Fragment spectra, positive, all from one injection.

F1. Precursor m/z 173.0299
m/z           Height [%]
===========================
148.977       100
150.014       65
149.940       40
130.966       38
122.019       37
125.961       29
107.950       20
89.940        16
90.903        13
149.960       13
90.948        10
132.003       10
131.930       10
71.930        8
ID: Reads as inorganic or metal-containing ion. (p = 0.80). Retention time: 11 s.

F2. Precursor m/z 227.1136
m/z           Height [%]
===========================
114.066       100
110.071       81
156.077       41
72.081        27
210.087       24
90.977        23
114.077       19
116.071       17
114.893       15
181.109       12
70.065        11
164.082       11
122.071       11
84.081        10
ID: Peaks explained: 156.077 C6H10N3O2+, 114.066 C4H8N3O+, 110.071 C5H8N3+, 72.081 C4H10N+. Likely Carnosine, NCCC(=O)NC(Cc1cnc[nH]1)C(=O)O (C9H14N4O3, [M+H]+). (p = 0.76). Retention time: 15 s.
Structure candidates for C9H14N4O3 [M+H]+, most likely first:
Carnosine, NCCC(=O)NC(Cc1cnc[nH]1)C(=O)O: 0.76
something else: 0.24

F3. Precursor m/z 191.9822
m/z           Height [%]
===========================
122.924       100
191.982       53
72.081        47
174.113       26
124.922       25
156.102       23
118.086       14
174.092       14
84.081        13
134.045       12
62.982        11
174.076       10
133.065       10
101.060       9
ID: No confident match or formula. Retention time: 17 s.

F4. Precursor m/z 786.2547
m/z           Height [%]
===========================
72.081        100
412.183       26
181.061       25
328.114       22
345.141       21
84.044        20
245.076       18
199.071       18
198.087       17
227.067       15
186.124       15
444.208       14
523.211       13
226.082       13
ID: Small ions: 84.044 C4H6NO+, 72.081 C4H10N+. Commonly read as 84.044 (glutamate or glutamine fragment), though other structures fit. Retention time: 26 s.

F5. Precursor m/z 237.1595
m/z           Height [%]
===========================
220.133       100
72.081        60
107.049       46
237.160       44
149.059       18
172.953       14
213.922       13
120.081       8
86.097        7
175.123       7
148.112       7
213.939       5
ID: Peaks explained: 220.133 C13H18NO2+, 107.049 C7H7O+, 72.081 C4H10N+. Tentatively N-(4-aminobutyl)-3-(4-hydroxyphenyl)propanimidic acid, NCCCCNC(=O)CCc1ccc(O)cc1 (C13H20N2O2, [M+H]+). (p = 0.59). Retention time: 40 s.
Structure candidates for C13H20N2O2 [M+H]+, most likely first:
N-(4-aminobutyl)-3-(4-hydroxyphenyl)propanimidic acid, NCCCCNC(=O)CCc1ccc(O)cc1: 0.59
N-(4-aminobutyl)-3-(2-hydroxyphenyl)propanamide, NCCCCNC(=O)CCc1ccccc1O: 0.05
something else: 0.36

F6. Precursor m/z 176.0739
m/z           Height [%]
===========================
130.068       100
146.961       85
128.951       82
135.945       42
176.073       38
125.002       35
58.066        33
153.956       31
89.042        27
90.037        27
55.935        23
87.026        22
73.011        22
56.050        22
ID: Tentative composition C7H14NO2S+. The call may need more than this one scan. Retention time: 40 s.

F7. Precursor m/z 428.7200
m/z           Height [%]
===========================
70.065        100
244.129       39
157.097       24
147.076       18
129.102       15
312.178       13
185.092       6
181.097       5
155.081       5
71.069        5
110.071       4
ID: Small ions: 147.076 C5H11N2O3+, 70.065 C4H8N+. Commonly read as 70.065 (proline immonium), though other structures fit. Retention time: 42 s.

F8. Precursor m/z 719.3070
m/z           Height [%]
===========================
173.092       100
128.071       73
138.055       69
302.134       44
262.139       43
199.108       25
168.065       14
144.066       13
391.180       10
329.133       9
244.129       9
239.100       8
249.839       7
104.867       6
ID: Fragments: 302.134 C12H20N3O6+, 262.139 C10H20N3O5+, 199.108 C9H15N2O3+, 173.092 C7H13N2O3+, 138.055 C7H8NO2+, 128.071 C6H10NO2+. Likely formula C29H46N6O15 ([M+H]+, ion C29H47N6O15+). Likely class: Carboxylic acids and derivatives. (p = 0.81). Retention time: 42 s.
Structure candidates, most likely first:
CC(=O)NC1C(O)OC(CO)C(O)C1OC(C)C(=O)NC(C)C(=O)NC(CCC(=O)NC(CCCC(N)C(=O)O)C(=O)NC(C)C(=O)O)C(=O)O as [M+H-H2O]+: 0.06
CC(=O)NC1C2OCC(O2)C(O)C1OC(C)C(=O)NC(C)C(=O)NC(CCC(=O)NC(CCCC(N)C(=O)O)C(=O)NC(C)C(=O)O)C(=O)O as [M+H]+ (in silico): 0.06
CC(=O)NC1C2OCC(O2)C(O)C1OC(C)C(=O)NC(C)C(=O)NC(CCC(=O)O)C(=O)NC(CCCC(N)C(=O)O)C(=O)NC(C)C(=O)O as [M+H]+: 0.03
something else: 0.85

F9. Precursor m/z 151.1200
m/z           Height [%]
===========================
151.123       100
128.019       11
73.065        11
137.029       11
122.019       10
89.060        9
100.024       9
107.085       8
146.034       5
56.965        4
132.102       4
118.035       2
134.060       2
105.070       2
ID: No confident match or formula. Retention time: 43 s.

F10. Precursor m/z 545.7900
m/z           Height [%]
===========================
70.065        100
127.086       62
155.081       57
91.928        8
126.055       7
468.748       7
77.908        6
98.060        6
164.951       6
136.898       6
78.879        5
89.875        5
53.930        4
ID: Small ions: 126.055 C6H8NO2+, 70.065 C4H8N+. Commonly read as 70.065 (proline immonium), though other structures fit. Retention time: 54 s.

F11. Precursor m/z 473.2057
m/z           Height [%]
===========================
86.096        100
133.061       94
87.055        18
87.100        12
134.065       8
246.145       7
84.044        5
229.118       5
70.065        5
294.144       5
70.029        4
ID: Small ions: 87.055 C3H7N2O+, 86.096 C5H12N+, 84.044 C4H6NO+. Commonly read as 86.096 (leucine or isoleucine immonium), though other structures fit. Retention time: 55 s.

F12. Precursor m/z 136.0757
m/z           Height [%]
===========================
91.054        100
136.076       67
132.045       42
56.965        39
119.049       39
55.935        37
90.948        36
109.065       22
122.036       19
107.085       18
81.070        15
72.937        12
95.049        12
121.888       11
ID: Composition C8H10NO+; not identified further. A better scan would help confirm this. Retention time: 63 s.

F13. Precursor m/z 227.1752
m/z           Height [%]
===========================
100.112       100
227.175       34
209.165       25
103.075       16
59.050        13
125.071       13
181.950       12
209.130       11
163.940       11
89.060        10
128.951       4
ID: Likely formula C12H22N2O2 ([M+H]+, ion C12H23N2O2+). (p = 0.81). Retention time: 70 s.
Structure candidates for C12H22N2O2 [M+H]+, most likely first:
1,8-diazacyclotetradecane-2,7-dione, O=C1CCCCC(=O)NCCCCCCN1: 0.39
something else: 0.61

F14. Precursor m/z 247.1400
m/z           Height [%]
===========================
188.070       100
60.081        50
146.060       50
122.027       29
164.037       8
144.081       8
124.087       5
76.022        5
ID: Small ions: 60.081 C3H10N+. Retention time: 71 s.

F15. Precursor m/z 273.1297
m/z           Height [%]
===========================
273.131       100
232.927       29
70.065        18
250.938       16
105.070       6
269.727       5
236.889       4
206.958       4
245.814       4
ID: Small ions: 105.070 C8H9+, 70.065 C4H8N+. Commonly read as 70.065 (proline immonium), though other structures fit. Retention time: 76 s.

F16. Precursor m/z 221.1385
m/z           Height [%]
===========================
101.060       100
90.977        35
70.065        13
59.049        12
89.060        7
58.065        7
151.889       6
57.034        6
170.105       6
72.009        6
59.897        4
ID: Small ions: 101.060 C5H9O2+, 89.060 C4H9O2+, 70.065 C4H8N+, 59.049 C3H7O+, 58.065 C3H8N+, 57.034 C3H5O+. Retention time: 84 s.

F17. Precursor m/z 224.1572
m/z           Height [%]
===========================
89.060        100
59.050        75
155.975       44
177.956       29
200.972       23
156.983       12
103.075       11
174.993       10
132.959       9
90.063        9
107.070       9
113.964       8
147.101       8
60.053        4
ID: Likely formula C10H22O5 ([M+H]+, ion C10H23O5+). Likely class: Organooxygen compounds. The selected precursor is its M+1 isotope peak. (p = 0.88). Retention time: 99 s.

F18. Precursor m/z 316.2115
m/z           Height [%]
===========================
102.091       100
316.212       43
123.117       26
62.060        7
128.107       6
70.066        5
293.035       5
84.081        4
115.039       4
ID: Likely formula C16H29NO5 ([M+H]+, ion C16H30NO5+). Likely class: Fatty Acyls. (p = 0.90). Retention time: 113 s.
Structure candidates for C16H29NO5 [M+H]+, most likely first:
COC(=O)CCC(=O)OCCN1C(C)(C)CC(O)CC1(C)C: 0.11
CC1(C)CC(OC(=O)CCCC(=O)O)CC(C)(C)N1CCO (in silico): 0.03
COC(=O)CCC(=O)OC1CC(C)(C)N(CCO)C(C)(C)C1 (in silico): 0.03
something else: 0.83

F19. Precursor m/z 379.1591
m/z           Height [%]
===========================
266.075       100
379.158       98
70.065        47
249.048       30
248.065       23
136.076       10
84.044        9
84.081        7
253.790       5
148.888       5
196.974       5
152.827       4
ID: Assigned ions: 266.075 C9H13N3NaO5+, 249.048 C9H10N2NaO5+, 248.065 C9H11N3NaO4+, 136.076 C8H10NO+, 84.044 C4H6NO+, 70.065 C4H8N+. Tentative composition C15H24N4NaO6+. (p = 0.54). Retention time: 118 s.

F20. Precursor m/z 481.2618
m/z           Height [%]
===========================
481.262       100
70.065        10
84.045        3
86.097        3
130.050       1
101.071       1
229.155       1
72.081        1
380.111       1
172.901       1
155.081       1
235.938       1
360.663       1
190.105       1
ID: Small ions: 130.050 C5H8NO3+, 101.071 C4H9N2O+, 86.097 C5H12N+, 84.045 C4H6NO+, 72.081 C4H10N+, 70.065 C4H8N+. Commonly read as 86.097 (leucine or isoleucine immonium), 84.045 (glutamate or glutamine fragment), 70.065 (proline immonium), though other structures fit. Retention time: 165 s.

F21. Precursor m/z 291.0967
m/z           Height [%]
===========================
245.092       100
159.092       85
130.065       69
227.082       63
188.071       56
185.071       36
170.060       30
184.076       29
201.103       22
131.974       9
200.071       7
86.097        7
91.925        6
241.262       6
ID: Fragments: 245.092 C13H13N2O3+, 159.092 C10H11N2+, 130.065 C9H8N+. Tentatively Malonyltryptophan, O=C(O)CC(=O)NC(Cc1c[nH]c2ccccc12)C(=O)O (C14H14N2O5, [M+H]+). Likely class: Carboxylic acids and derivatives. (p = 0.66). Retention time: 171 s.
Structure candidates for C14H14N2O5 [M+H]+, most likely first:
Malonyltryptophan, O=C(O)CC(=O)NC(Cc1c[nH]c2ccccc12)C(=O)O: 0.66
something else: 0.34

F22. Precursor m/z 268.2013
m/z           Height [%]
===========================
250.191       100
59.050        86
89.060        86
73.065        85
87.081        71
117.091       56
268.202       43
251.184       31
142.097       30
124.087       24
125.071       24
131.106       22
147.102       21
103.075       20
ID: Main product ions: 250.191 C14H24N3O+, 59.050 C3H7O+. Tentative composition C14H26N3O2+. (p = 0.74). Retention time: 182 s.

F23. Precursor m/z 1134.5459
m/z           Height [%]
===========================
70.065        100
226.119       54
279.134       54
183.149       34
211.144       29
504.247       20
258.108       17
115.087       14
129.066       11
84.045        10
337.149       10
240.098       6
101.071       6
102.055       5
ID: Peaks explained: 258.108 C10H16N3O5+, 226.119 C10H16N3O3+, 211.144 C11H19N2O2+, 183.149 C10H19N2O+, 115.087 C5H11N2O+, 70.065 C4H8N+. Tentative composition C54H76N11O16+. (p = 0.61). Retention time: 184 s.

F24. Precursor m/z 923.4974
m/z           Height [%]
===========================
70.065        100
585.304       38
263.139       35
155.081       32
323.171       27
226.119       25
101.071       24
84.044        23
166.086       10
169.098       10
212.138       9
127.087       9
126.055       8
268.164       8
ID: Fragment formulas: 263.139 C14H19N2O3+, 226.119 C10H16N3O3+, 155.081 C7H11N2O2+, 70.065 C4H8N+. Likely formula C45H66N10O11 ([M+H]+, ion C45H67N10O11+). Likely class: Polypeptides. (p = 0.84). Retention time: 202 s.

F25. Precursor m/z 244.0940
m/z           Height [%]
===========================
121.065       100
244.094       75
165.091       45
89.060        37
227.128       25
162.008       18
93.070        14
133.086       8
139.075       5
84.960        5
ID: Likely formula C12H15NO3 ([M+Na]+, ion C12H15NNaO3+). Another ion of the same compound would help confirm this. (p = 0.84). Retention time: 206 s.

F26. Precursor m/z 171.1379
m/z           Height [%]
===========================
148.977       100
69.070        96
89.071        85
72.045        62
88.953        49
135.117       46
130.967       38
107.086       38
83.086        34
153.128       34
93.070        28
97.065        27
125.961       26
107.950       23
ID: Main product ions: 153.128 C10H17O+, 135.117 C10H15+, 107.086 C8H11+, 93.070 C7H9+, 83.086 C6H11+, 69.070 C5H9+. Likely formula C10H18O2 ([M+H]+, ion C10H19O2+). Retention time: 229 s.

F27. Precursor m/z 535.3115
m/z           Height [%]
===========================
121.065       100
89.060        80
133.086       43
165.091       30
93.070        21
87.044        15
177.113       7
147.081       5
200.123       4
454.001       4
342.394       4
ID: Fragments: 133.086 C6H13O3+, 121.065 C8H9O+, 89.060 C4H9O2+. Likely OCCOCCOCCOCCOCCOCCOCCOCCOCCOCCOc1ccccc1 (C26H46O11, [M+H]+). Likely class: Phenol ethers. (p = 0.72). Retention time: 251 s.
Structure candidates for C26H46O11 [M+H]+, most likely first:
OCCOCCOCCOCCOCCOCCOCCOCCOCCOCCOc1ccccc1: 0.72
something else: 0.28

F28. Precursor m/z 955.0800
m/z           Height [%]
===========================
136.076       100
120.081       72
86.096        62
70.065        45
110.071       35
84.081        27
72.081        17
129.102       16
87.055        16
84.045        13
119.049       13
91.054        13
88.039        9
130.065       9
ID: Small ions: 120.081 C8H10N+, 91.054 C7H7+, 87.055 C3H7N2O+, 86.096 C5H12N+, 84.081 C5H10N+, 84.045 C4H6NO+, 72.081 C4H10N+, 70.065 C4H8N+. Commonly read as 120.081 (phenylalanine immonium), 86.096 (leucine or isoleucine immonium), 84.081 (lysine or pipecolate immonium), though other structures fit. Retention time: 254 s.

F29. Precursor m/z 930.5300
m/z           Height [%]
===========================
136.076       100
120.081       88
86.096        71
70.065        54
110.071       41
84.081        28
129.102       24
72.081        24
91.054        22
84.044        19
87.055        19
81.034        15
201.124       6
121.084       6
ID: Small ions: 120.081 C8H10N+, 110.071 C5H8N3+, 91.054 C7H7+, 86.096 C5H12N+, 84.081 C5H10N+, 84.044 C4H6NO+, 72.081 C4H10N+, 70.065 C4H8N+. Commonly read as 120.081 (phenylalanine immonium), 110.071 (histidine immonium), 91.054 (benzyl or tropylium), though other structures fit. Retention time: 254 s.

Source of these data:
Sample origin: Homo sapiens
MS platform: Q Exactive
Preparation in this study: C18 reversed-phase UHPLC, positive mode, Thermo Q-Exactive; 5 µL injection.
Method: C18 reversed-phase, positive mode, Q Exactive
Time: 19:00
Dataset: SEED - - part 1 Jan 2018
